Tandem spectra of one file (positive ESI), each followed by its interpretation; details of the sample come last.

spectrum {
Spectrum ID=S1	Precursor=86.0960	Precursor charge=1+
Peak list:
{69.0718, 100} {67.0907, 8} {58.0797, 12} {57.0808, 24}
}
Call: Composition C5H12N+; not identified further. This scan alone may not settle the call. RT = 306 s

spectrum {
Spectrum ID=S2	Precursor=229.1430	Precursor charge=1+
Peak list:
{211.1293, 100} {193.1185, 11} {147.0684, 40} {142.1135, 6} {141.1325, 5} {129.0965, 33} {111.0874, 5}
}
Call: Ion formula probably C12H21O4+. RT = 306 s

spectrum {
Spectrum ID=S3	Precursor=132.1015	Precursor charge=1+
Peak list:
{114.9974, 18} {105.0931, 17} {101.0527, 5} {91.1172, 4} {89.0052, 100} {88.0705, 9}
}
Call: Ion formula probably C6H14NO2+. This scan alone may not settle the call. Some main peaks are unassigned, so the spectrum may be mixed. RT = 307 s

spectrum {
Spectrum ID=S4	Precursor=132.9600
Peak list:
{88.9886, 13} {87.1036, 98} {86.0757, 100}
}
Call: Reads as inorganic or metal-containing ion. This scan alone may not settle the call. Confidence 0.78. RT = 308 s

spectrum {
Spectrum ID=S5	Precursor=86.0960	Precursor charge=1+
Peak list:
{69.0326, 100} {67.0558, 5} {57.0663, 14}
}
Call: Composition C5H12N+; not identified further. This scan alone may not settle the call. Some main peaks are unassigned, so the spectrum may be mixed. RT = 308 s

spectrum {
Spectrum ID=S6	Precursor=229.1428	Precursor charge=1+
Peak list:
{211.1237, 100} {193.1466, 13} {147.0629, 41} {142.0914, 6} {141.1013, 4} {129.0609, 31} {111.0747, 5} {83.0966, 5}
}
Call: Composition C12H21O4+; not identified further. This scan alone may not settle the call. Some main peaks are unassigned, so the spectrum may be mixed. RT = 308 s

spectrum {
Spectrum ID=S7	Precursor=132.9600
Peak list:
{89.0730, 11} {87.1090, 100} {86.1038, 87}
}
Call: Reads as inorganic or metal-containing ion. This scan alone may not settle the call. Confidence 0.78. RT = 309 s

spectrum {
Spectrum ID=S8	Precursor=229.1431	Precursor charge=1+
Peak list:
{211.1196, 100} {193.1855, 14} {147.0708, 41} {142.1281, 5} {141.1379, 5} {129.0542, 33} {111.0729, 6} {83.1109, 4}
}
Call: Ion formula probably C12H21O4+. This scan alone may not settle the call. Some main peaks are unassigned, so the spectrum may be mixed. RT = 309 s

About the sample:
Organism or sample type: Homo sapiens
MS platform: LTQ Orbitrap Velos (Thermo Scientific)
Study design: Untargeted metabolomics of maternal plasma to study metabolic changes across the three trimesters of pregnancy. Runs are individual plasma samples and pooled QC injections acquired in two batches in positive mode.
Sample metadata: material: maternal plasma
Data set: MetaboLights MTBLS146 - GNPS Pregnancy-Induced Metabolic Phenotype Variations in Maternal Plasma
